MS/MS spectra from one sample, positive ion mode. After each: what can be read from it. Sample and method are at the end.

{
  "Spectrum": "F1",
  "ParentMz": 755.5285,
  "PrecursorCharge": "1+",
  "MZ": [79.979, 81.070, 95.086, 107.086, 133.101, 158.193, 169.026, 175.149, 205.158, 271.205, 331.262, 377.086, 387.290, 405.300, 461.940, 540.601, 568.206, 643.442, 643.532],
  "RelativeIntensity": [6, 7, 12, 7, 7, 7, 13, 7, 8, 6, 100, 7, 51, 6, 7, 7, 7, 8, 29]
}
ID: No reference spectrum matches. Formula: undetermined. Small ions: 133.101 C10H13+, 107.086 C8H11+, 95.086 C7H11+, 81.070 C6H9+. Retention time: 6.3 min.

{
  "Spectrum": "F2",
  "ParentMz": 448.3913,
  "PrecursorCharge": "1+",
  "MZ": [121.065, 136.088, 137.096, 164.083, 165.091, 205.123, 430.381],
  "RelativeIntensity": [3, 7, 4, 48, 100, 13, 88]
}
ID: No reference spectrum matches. Candidate ion formulas, none certain: C25H55NO3P+ (100% of fragment height); C27H50N3O2+ (97% of fragment height). The first would be C25H54NO3P as [M+H]+. Neutral losses: H2O to 430.381. Retention time: 6.5 min.

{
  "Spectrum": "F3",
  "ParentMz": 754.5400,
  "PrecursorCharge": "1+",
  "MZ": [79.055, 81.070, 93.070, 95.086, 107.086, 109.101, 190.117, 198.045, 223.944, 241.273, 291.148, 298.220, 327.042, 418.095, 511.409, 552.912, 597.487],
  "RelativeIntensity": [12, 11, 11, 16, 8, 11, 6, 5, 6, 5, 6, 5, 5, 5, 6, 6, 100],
  "ann": ["C6H7+", "C6H9+", "C7H9+", "C7H11+", "C8H11+", "C8H13+", "", "", "", "", "", "", "", "", "", "", ""]
}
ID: Ion C42H77NO8P+, likely [M+NH4]+ of C42H73O8P; structure open. Retention time: 6.5 min.

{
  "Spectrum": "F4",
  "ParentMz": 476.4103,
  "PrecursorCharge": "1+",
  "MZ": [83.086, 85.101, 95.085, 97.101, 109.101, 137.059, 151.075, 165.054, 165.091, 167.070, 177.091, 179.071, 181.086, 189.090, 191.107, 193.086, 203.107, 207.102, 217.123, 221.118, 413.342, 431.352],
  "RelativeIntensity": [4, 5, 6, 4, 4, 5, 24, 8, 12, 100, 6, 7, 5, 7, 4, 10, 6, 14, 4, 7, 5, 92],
  "ann": ["C6H11+", "C6H13+", "C7H11+", "C7H13+", "C8H13+", "C8H9O2+", "C9H11O2+", "C9H9O3+", "C10H13O2+", "C9H11O3+", "C11H13O2+", "C10H11O3+", "C10H13O3+", "C12H13O2+", "C12H15O2+", "C11H13O3+", "C13H15O2+", "C12H15O3+", "C14H17O2+", "C13H17O3+", "C28H45O2+ (C2H9NO lost)", "C28H47O3+ (C2H7N lost)"]
}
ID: Ion formula probably C30H54NO3+. This spectrum alone may not be enough to confirm it. Retention time: 6.5 min.

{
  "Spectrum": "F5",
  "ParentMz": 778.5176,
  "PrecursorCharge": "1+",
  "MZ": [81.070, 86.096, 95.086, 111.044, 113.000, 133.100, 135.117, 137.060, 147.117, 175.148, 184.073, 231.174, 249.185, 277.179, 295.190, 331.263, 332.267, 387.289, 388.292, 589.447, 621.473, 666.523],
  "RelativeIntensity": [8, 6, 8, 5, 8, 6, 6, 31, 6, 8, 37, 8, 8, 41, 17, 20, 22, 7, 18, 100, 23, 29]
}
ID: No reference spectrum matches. Formula: undetermined. Small ions: 147.117 C11H15+, 135.117 C10H15+, 111.044 C6H7O2+, 95.086 C7H11+, 86.096 C5H12N+, 81.070 C6H9+. Retention time: 6.5 min.

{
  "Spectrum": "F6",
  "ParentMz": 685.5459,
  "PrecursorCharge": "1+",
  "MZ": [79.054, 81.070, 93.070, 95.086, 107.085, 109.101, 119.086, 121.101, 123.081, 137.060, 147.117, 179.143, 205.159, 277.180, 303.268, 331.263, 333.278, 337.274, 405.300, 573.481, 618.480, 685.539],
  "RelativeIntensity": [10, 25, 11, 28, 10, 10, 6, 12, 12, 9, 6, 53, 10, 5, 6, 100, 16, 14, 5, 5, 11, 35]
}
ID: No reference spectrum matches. Formula: undetermined. Small ions: 147.117 C11H15+, 123.081 C8H11O+, 121.101 C9H13+, 119.086 C9H11+, 109.101 C8H13+, 107.085 C8H11+, 95.086 C7H11+, 93.070 C7H9+, 81.070 C6H9+, 79.054 C6H7+. Retention time: 6.5 min.

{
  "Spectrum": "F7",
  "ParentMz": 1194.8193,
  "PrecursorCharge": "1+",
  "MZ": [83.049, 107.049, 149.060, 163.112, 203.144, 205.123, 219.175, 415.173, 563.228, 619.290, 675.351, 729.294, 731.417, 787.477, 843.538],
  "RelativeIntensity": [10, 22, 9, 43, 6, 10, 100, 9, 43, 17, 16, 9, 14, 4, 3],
  "ann": ["C5H7O+", "C7H7O+ hydroxybenzyl", "C9H9O2+", "C11H15O+", "C14H19O+", "C13H17O2+", "C15H23O+", "C23H27O7+", "", "", "C40H51O9+", "C41H45O12+", "C44H59O9+", "", ""]
}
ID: [M+NH4]+ of C73H108O12, probably Antioxidant 1010, CC(C)(C)c1cc(CCC(=O)OCC(COC(=O)CCc2cc(C(C)(C)C)c(O)c(C(C)(C)C)c2)(COC(=O)CCc2cc(C(C)(C)C)c(O)c(C(C)(C)C)c2)COC(=O)CCc2cc(C(C)(C)C)c(O)c(C(C)(C)C)c2)cc(C(C)(C)C)c1O. Retention time: 6.6 min.
Structure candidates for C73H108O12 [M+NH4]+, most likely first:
- Antioxidant 1010, CC(C)(C)c1cc(CCC(=O)OCC(COC(=O)CCc2cc(C(C)(C)C)c(O)c(C(C)(C)C)c2)(COC(=O)CCc2cc(C(C)(C)C)c(O)c(C(C)(C)C)c2)COC(=O)CCc2cc(C(C)(C)C)c(O)c(C(C)(C)C)c2)cc(C(C)(C)C)c1O: 0.85
- something else: 0.15

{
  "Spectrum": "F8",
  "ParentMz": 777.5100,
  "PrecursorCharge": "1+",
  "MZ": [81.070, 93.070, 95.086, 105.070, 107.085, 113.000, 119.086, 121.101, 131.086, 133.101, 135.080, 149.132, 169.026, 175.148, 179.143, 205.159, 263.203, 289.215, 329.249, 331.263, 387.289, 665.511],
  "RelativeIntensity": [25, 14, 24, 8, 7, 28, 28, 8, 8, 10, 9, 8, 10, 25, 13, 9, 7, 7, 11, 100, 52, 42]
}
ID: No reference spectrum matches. Formula: undetermined. Small ions: 149.132 C11H17+, 133.101 C10H13+, 131.086 C10H11+, 121.101 C9H13+, 119.086 C9H11+, 107.085 C8H11+, 105.070 C8H9+, 95.086 C7H11+, 93.070 C7H9+, 81.070 C6H9+. Retention time: 6.7 min.

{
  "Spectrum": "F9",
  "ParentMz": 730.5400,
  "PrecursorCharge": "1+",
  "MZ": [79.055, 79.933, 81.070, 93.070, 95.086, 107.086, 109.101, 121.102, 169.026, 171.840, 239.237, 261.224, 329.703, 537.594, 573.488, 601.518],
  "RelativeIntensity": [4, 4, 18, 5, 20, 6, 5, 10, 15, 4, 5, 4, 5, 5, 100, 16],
  "ann": ["", "", "C6H9+", "C7H9+", "C7H11+", "C8H11+", "C8H13+", "C9H13+", "C4H10O5P+", "", "C16H31O+", "", "", "", "C37H65O4+", "C39H69O4+"]
}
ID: Ion formula probably C40H77NO8P+. Retention time: 6.8 min.

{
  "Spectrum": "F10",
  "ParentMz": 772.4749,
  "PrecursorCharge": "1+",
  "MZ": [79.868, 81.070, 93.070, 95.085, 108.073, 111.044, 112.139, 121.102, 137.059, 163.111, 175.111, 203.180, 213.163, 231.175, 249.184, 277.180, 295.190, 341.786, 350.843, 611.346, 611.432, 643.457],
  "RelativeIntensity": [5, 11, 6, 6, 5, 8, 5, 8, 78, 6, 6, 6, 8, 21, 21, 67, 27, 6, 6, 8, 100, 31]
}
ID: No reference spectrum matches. Formula: undetermined. Small ions: 121.102 C9H13+, 111.044 C6H7O2+, 95.085 C7H11+, 93.070 C7H9+, 81.070 C6H9+. Retention time: 6.8 min.

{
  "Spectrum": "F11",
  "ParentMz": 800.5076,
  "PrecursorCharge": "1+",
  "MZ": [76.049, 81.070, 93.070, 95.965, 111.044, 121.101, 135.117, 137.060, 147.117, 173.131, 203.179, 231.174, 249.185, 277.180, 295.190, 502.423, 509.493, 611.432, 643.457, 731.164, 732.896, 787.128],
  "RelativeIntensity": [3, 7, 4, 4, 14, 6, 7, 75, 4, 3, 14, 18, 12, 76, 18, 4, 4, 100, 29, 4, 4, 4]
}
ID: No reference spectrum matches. Formula: undetermined. Small ions: 135.117 C10H15+, 121.101 C9H13+, 81.070 C6H9+. Retention time: 6.8 min.

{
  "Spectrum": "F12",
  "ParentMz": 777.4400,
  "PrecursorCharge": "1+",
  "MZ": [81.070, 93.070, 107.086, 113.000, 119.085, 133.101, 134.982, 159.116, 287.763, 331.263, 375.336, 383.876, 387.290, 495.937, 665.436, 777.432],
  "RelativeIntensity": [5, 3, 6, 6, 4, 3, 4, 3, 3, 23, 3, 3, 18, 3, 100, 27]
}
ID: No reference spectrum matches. Formula: undetermined. Small ions: 107.086 C8H11+, 81.070 C6H9+. Retention time: 6.9 min.

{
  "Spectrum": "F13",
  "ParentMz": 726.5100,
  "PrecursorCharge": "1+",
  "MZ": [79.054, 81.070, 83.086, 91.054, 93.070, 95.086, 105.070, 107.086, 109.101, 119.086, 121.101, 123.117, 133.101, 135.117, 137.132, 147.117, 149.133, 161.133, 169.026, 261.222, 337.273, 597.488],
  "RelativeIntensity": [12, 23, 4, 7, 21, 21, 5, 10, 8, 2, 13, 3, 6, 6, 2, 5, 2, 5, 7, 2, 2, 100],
  "ann": ["C6H7+", "C6H9+", "C6H11+", "C7H7+", "C7H9+", "C7H11+", "C8H9+", "C8H11+", "C8H13+", "", "C9H13+", "", "C10H13+", "C10H15+", "", "C11H15+", "", "C12H17+", "C4H10O5P+", "", "", "C39H65O4+"]
}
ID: [M+NH4]+ of C40H69O8P; a weak lead is CCC=CCC=CCC=CCCCCCCCC(=O)OC(COC(=O)CCCCCCCC=CCC=CCCCCC)COP(=O)(O)OC or something close to it. Class: Glycerophospholipids. Retention time: 6.9 min.
Structure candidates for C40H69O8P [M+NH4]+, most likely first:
- CCC=CCC=CCC=CCCCCCCCC(=O)OC(COC(=O)CCCCCCCC=CCC=CCCCCC)COP(=O)(O)OC: 0.66
- CCC=CCC=CCC=CCCCCCCCCCC(=O)OC(COC(=O)CCCCCCCC=CCC=CCCC)COP(=O)(O)OC: 0.04
- something else: 0.30

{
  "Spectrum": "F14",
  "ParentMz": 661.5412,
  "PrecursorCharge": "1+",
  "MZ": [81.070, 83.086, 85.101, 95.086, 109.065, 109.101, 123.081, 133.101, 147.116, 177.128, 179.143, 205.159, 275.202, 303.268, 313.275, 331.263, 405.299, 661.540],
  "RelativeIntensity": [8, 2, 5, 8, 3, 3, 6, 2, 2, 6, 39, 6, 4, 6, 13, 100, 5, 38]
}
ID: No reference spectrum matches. Candidate ion formulas, none certain: C41H73O6+ (100% of fragment height). The first would be C41H72O6 as [M+H]+. Assuming C41H73O6+: peaks explained: 405.299 C25H41O4+, 331.263 C22H35O2+, 313.275 C19H37O3+, 303.268 C21H35O+, 275.202 C18H27O2+, 205.159 C14H21O+, 179.143 C12H19O+, 177.128 C12H17O+, 123.081 C8H11O+, 95.086 C7H11+, 85.101 C6H13+, 81.070 C6H9+. Retention time: 7.0 min.

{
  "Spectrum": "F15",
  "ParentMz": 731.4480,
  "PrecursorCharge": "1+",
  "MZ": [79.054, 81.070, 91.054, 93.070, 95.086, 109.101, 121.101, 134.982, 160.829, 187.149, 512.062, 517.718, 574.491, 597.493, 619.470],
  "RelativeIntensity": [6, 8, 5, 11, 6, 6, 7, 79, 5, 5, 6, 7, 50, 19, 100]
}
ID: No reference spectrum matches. Formula: undetermined. Small ions: 121.101 C9H13+, 109.101 C8H13+, 95.086 C7H11+, 93.070 C7H9+, 91.054 C7H7+, 81.070 C6H9+, 79.054 C6H7+. Retention time: 7.0 min.

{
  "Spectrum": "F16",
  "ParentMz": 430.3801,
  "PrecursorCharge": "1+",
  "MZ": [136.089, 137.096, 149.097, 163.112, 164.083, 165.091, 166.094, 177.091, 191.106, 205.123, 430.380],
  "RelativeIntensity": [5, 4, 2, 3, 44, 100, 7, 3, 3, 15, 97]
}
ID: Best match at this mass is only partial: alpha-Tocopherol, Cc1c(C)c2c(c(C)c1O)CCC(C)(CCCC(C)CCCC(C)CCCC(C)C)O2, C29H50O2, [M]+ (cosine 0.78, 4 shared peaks). Formula: undetermined. Retention time: 7.0 min.

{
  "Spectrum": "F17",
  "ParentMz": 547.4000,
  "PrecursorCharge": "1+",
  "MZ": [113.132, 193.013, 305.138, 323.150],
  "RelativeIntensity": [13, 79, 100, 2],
  "ann": ["C8H17+", "C9H5O5+", "C17H21O5+", ""]
}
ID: Ion C33H55O6+, likely [M+H]+ of C33H54O6; structure open. Class: Benzene and substituted derivatives. Retention time: 7.0 min.
Structure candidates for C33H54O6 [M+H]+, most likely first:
- Tris(2-ethylhexyl)trimellitate, CCCCC(CC)COC(=O)c1ccc(C(=O)OCC(CC)CCCC)c(C(=O)OCC(CC)CCCC)c1: 0.30
- trioctyl benzene-1,2,4-tricarboxylate, CCCCCCCCOC(=O)c1ccc(C(=O)OCCCCCCCC)c(C(=O)OCCCCCCCC)c1: 0.15
- tris(6-methylheptyl) benzene-1,2,4-tricarboxylate, CC(C)CCCCCOC(=O)c1ccc(C(=O)OCCCCCC(C)C)c(C(=O)OCCCCCC(C)C)c1: 0.14
- something else: 0.41

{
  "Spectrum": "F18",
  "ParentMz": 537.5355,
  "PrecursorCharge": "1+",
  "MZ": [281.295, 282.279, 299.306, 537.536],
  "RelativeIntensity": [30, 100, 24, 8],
  "ann": ["C18H37N2+", "C18H36NO+", "C18H39N2O+", "precursor"]
}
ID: [M+H]+ of C34H68N2O2; probably N-[2-(hexadecanoylamino)ethyl]hexadecanamide, CCCCCCCCCCCCCCCC(=O)NCCNC(=O)CCCCCCCCCCCCCCC or a near isomer. Class: Fatty Acyls. Retention time: 7.1 min.
Structure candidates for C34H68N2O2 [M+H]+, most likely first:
- N-[2-(hexadecanoylamino)ethyl]hexadecanamide, CCCCCCCCCCCCCCCC(=O)NCCNC(=O)CCCCCCCCCCCCCCC: 0.73
- 2-hexyl-N-[2-(2-hexyldecanoylamino)ethyl]decanamide, CCCCCCCCC(CCCCCC)C(=O)NCCNC(=O)C(CCCCCC)CCCCCCCC: 0.04
- something else: 0.23

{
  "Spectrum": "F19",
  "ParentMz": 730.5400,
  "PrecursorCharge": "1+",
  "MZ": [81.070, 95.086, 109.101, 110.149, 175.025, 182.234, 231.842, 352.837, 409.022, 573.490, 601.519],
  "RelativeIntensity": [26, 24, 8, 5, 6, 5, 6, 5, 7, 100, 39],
  "ann": ["C6H9+", "C7H11+", "C8H13+", "", "", "", "", "", "", "C37H65O4+", "C39H69O4+"]
}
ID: Ion formula probably C40H77NO8P+. Retention time: 7.2 min.

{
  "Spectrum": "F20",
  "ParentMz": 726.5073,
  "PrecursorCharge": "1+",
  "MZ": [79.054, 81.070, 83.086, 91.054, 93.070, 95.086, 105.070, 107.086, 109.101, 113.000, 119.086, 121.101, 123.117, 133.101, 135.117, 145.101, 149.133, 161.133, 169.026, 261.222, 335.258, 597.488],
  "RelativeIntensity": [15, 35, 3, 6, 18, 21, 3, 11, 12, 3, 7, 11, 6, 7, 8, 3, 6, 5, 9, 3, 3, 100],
  "ann": ["C6H7+", "C6H9+", "", "C7H7+", "C7H9+", "C7H11+", "", "C8H11+", "C8H13+", "", "C9H11+", "C9H13+", "C9H15+", "C10H13+", "C10H15+", "", "C11H17+", "C12H17+", "C4H10O5P+", "", "", ""]
}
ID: [M+NH4]+ of C40H69O8P; a weak lead is CCC=CCC=CCC=CCCCCCCCC(=O)OC(COC(=O)CCCCCCCC=CCC=CCCCCC)COP(=O)(O)OC or something close to it. Class: Glycerophospholipids. Retention time: 7.3 min.
Structure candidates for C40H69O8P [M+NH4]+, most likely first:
- CCC=CCC=CCC=CCCCCCCCC(=O)OC(COC(=O)CCCCCCCC=CCC=CCCCCC)COP(=O)(O)OC: 0.66
- CCC=CCC=CCC=CCCCCCCCCCC(=O)OC(COC(=O)CCCCCCCC=CCC=CCCC)COP(=O)(O)OC: 0.04
- something else: 0.30

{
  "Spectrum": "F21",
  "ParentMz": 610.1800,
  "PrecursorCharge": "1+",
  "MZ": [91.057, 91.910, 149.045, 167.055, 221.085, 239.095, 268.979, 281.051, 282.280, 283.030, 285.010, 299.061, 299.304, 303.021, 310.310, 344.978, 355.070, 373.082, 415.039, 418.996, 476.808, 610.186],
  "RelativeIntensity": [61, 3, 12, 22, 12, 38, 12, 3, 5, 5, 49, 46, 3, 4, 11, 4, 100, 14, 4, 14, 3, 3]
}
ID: Likely siloxane background ion. Retention time: 7.3 min.

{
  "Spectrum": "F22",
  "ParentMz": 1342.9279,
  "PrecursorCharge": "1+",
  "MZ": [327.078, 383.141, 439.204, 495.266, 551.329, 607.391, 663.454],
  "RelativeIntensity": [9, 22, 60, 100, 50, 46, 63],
  "ann": ["C18H16O4P+", "C22H24O4P+", "C26H32O4P+", "C30H40O4P+", "", "", ""]
}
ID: [2M+NH4]+ of C42H63O4P; best candidate, uncertain: Tris(2,4-di-tert-butylphenyl)phosphate, CC(C)(C)c1ccc(OP(=O)(Oc2ccc(C(C)(C)C)cc2C(C)(C)C)Oc2ccc(C(C)(C)C)cc2C(C)(C)C)c(C(C)(C)C)c1. Another ion of the same compound would help confirm this. Retention time: 7.6 min.

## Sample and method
Organism or sample type: Cucumis melo
MS platform: q-exactive
Time: 45 days plant
Material: leaf
Treatment: seed bacterization with Bacillus subtilis 3610
Dataset: Bacterized plants 2 - control and 3610
